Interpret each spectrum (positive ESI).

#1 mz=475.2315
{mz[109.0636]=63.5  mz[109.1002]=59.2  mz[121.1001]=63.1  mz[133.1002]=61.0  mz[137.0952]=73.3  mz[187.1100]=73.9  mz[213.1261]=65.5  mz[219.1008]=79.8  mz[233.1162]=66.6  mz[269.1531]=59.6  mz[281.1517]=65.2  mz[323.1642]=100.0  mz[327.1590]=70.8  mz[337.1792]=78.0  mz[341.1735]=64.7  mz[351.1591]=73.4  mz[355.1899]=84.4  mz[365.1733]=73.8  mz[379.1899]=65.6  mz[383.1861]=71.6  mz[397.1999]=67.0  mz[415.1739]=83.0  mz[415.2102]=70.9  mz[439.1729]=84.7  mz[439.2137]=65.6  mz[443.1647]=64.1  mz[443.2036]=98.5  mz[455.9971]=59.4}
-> Precursor loses CH4O to 443.2036, C2H4O2 to 415.2102. Composition C26H35O8+; not identified further. Confidence 0.98. Observed at 526 s.
Ranked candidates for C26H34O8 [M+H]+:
  Terreustoxin E, C=C1CC2C3(C)CCC(=O)C(C)(C)C3C(=O)C(O)C2(C)C2(C(=O)OC)C(=O)C(C)OC(=O)C12C, p=7%
  Terretonin D, C=C1CC2C3(C)CCC(=O)C(C)(C)C3C(=O)C(O)C2(C)C2C(=O)OC(C)(C(=O)OC)C(=O)C12C, p=7%
  C=C1CC2C3(C)CCC(=O)C(C)(C)C3C(=O)C(O)C2(C)C2(C(=O)OC)C(=O)C(C)(O)C(=O)C12C, p=5%
  other, p=81%

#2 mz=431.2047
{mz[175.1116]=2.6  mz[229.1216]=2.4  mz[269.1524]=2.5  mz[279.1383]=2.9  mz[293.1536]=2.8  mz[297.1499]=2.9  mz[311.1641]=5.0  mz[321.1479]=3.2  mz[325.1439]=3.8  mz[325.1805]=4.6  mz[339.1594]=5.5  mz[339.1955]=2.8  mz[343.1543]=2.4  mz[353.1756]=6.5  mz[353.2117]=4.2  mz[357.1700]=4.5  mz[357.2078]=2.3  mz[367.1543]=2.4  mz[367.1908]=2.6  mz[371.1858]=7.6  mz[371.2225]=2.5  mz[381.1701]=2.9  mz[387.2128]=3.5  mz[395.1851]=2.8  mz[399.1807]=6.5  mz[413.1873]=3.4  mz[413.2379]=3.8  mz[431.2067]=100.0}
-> Precursor loses C6H10O5 to 269.1524. Best ion formula, uncertain: C24H31O7+. A better scan would help confirm this. Observed at 524 s.

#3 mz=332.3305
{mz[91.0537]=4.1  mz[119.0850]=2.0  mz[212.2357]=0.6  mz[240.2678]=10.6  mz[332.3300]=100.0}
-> [M]+ of C23H42N; a weak lead is Benzyl-dimethyl-tetradecylammonium, CCCCCCCCCCCCCC[N+](C)(C)Cc1ccccc1 or something close to it. Confidence 0.60. Observed at 570 s.
Ranked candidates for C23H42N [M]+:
  Benzyl-dimethyl-tetradecylammonium, CCCCCCCCCCCCCC[N+](C)(C)Cc1ccccc1, p=60%
  benzyl-dodecyl-methyl-propylazanium, CCCCCCCCCCCC[N+](C)(CCC)Cc1ccccc1, p=6%
  benzyl-ethyl-methyl-tridecylazanium, CCCCCCCCCCCCC[N+](C)(CC)Cc1ccccc1, p=3%
  other, p=31%

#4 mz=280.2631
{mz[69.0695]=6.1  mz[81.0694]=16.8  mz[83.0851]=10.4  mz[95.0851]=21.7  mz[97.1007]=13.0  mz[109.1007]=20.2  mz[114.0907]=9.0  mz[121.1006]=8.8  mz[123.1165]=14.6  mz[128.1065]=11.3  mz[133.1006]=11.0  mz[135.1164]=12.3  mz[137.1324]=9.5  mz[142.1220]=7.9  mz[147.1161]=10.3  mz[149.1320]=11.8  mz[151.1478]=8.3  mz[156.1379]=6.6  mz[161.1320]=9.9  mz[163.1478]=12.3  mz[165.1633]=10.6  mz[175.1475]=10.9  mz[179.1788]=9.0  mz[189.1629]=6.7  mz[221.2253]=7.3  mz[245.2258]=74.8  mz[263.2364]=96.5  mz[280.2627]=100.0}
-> Precursor loses NH3 to 263.2364, H2O + NH3 to 245.2258. A weak lead: FA 18:2 amide, C18H33NO, [M+H]+. Confidence 0.68. Observed at 625 s.

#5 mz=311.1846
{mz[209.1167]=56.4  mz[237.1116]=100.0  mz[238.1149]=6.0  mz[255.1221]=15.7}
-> Precursor loses C4H8 to 255.1221. C17H27O5+; most likely C17H26O5 as [M+H]+. No structure assigned. Confidence 0.82. Observed at 489 s.

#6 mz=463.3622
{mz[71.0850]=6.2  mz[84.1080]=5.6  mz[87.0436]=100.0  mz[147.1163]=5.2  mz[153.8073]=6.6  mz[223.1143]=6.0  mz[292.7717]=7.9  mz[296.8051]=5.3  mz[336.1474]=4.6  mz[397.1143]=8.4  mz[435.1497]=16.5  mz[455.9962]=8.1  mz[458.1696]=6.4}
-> Best ion formula, uncertain: C25H51O7+. A better scan would help confirm this. Confidence 0.74. Observed at 643 s.

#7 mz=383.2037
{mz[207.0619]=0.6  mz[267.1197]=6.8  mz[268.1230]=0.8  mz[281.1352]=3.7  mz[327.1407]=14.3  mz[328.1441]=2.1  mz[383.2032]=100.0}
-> Precursor loses C4H8 to 327.1407. Likely Tributyl citrate, CCCCOC(=O)CC(O)(CC(=O)OCCCC)C(=O)OCCCC (C18H32O7, [M+Na]+). Confidence 0.86. Observed at 586 s.
Ranked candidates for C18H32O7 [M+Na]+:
  Tributyl citrate, CCCCOC(=O)CC(O)(CC(=O)OCCCC)C(=O)OCCCC, p=86%
  tris(2-methylpropyl) 2-hydroxypropane-1,2,3-tricarboxylate, CC(C)COC(=O)CC(O)(CC(=O)OCC(C)C)C(=O)OCC(C)C, p=6%
  other, p=8%

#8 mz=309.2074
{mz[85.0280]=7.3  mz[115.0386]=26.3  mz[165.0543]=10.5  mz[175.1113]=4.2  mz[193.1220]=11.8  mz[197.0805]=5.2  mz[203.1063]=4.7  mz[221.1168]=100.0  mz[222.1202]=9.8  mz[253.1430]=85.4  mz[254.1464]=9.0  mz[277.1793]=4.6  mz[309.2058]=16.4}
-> By mass alone: 115.0386 C5H7O3+, 85.0280 C4H5O2+. Observed at 566 s.

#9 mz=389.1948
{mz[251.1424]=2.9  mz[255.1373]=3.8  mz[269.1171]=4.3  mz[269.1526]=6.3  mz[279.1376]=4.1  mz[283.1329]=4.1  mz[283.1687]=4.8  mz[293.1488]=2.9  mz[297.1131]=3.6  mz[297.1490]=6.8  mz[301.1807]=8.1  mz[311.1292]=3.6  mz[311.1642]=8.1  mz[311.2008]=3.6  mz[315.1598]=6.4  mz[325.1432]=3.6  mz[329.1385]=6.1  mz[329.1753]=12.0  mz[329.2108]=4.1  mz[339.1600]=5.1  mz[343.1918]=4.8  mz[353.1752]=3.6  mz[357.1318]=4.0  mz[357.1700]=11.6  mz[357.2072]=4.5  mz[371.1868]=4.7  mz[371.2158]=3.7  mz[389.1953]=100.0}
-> Reads as metal adduct ion. Confidence 0.51. Observed at 523 s.

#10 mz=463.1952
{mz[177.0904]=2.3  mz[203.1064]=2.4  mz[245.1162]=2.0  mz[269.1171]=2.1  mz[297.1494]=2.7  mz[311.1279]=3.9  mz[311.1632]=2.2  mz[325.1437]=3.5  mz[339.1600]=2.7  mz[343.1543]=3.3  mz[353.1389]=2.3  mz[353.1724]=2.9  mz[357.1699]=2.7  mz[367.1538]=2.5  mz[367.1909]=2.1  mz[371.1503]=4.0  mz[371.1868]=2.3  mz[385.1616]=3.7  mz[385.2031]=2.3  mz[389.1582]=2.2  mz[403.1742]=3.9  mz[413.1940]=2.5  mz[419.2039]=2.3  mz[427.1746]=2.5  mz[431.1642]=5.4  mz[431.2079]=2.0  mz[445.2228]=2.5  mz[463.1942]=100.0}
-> Precursor loses CO2 to 419.2039, C2H4O2 to 403.1742. Best ion formula, uncertain: C24H31O9+. Observed at 476 s.

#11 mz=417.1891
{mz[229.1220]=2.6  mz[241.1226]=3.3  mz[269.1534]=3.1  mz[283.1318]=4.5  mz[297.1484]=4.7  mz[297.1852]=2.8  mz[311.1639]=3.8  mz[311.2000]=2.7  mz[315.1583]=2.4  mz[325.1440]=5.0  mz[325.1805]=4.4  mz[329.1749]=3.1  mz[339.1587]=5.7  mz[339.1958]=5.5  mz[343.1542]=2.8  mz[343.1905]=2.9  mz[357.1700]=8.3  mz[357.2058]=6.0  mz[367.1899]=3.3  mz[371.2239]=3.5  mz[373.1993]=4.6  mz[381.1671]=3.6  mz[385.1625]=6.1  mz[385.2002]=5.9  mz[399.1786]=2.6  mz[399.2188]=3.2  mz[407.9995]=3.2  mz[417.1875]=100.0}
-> Precursor loses H2O to 399.1786, CH4O to 385.1625, 2 H2O to 381.1671, CO2 to 373.1993. Observed at 516 s.

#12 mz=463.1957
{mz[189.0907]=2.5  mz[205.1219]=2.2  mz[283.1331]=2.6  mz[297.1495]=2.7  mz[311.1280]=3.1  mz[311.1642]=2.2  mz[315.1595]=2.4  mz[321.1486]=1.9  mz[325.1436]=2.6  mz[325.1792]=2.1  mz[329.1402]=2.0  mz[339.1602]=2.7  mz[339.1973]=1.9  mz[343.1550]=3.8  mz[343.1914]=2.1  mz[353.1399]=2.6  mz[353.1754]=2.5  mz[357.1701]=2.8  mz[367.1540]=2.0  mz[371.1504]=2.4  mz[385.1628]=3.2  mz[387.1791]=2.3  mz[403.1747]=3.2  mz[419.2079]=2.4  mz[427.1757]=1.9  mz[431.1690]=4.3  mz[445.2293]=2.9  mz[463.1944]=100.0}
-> Precursor loses CH4O to 431.1690, C2H4O2 to 403.1747, C6H12O6 to 283.1331. Composition C24H31O9+; not identified further. Observed at 477 s.

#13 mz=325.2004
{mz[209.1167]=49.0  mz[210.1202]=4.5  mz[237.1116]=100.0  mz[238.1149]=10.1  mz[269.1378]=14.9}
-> Precursor loses C4H8 to 269.1378. C18H29O5+; most likely C18H28O5 as [M+H]+. No structure assigned. Confidence 0.82. Observed at 550 s.

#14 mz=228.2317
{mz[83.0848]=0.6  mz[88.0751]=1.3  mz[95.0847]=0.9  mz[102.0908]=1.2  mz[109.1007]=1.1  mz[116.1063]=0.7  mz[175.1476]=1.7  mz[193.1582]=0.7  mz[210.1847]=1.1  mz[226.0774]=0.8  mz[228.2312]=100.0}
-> Composition C14H30NO+; not identified further. Confidence 1.00. Observed at 601 s.

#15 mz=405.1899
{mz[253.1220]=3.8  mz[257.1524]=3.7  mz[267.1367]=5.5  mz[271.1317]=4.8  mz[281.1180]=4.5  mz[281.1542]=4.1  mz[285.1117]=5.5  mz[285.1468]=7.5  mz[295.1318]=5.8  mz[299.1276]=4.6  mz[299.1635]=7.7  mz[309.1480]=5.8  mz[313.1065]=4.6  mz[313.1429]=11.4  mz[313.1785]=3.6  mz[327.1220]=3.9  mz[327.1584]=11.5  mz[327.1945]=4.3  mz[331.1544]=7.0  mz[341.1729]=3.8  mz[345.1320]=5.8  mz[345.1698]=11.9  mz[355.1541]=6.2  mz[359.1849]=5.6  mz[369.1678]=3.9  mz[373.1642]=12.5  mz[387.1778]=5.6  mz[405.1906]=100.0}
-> Precursor loses H2O to 387.1778, 2 H2O to 369.1678, CH2O2 + H2O to 341.1729. C22H29O7+; most likely C22H28O7 as [M+H]+. No structure assigned. Confidence 0.90. Observed at 480 s.

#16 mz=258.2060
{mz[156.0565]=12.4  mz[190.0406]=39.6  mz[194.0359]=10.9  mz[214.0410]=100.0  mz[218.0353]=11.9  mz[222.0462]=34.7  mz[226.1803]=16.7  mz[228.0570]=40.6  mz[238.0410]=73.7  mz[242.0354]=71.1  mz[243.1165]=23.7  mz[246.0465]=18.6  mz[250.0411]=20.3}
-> Precursor loses CH4O to 226.1803. Composition C14H28NO3+; not identified further. A better scan would help confirm this. Observed at 486 s.

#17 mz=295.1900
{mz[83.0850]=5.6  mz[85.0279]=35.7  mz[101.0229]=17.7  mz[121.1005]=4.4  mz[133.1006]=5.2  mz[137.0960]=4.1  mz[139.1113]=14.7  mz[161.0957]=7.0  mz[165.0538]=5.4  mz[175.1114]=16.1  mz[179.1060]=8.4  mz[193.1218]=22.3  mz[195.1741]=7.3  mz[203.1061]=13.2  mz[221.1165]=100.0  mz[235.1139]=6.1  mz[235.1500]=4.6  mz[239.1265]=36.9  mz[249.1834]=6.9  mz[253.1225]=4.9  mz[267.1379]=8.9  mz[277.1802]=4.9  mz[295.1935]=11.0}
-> Precursor loses C4H8 to 239.1265. C17H27O4+; most likely C17H26O4 as [M+H]+. No structure assigned. Confidence 0.85. Observed at 515 s.

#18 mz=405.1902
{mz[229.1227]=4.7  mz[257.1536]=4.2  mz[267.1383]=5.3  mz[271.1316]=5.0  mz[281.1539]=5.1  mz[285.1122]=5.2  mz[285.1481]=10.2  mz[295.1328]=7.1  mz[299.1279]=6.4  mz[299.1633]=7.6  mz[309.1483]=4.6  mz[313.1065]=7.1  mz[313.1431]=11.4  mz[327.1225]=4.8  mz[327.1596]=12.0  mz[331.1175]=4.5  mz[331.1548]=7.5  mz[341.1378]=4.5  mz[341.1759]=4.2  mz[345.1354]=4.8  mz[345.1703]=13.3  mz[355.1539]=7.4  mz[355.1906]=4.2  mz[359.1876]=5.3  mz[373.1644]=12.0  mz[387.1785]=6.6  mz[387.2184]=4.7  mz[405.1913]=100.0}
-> Precursor loses H2O to 387.1785. C22H29O7+; most likely C22H28O7 as [M+H]+. No structure assigned. Observed at 476 s.

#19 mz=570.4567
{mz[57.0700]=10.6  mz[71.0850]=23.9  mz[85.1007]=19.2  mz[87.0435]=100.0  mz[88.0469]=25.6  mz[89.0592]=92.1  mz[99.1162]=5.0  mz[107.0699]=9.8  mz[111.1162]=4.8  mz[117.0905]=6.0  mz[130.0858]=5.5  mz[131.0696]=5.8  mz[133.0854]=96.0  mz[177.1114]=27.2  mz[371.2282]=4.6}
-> [M+NH4]+ of C29H60O9; a weak lead is CCCCCCCCCCCCCOCCOCCOCCOCCOCCOCCOCCOCCO or something close to it. Likely class: Organooxygen compounds. Confidence 0.52. Observed at 632 s.
Ranked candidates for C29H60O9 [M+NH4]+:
  CCCCCCCCCCCCCOCCOCCOCCOCCOCCOCCOCCOCCO, p=41%
  CC(C)CCCCCCCCCCOCCOCCOCCOCCOCCOCCOCCOCCO, p=10%
  other, p=49%

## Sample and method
Source given for the study: environmental samples
Acquired on: Q Exactive
Material: deep seawater dissolved organic matter
Setting: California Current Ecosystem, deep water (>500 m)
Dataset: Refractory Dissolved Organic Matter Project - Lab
Keywords: dissolved organic matter
MassIVE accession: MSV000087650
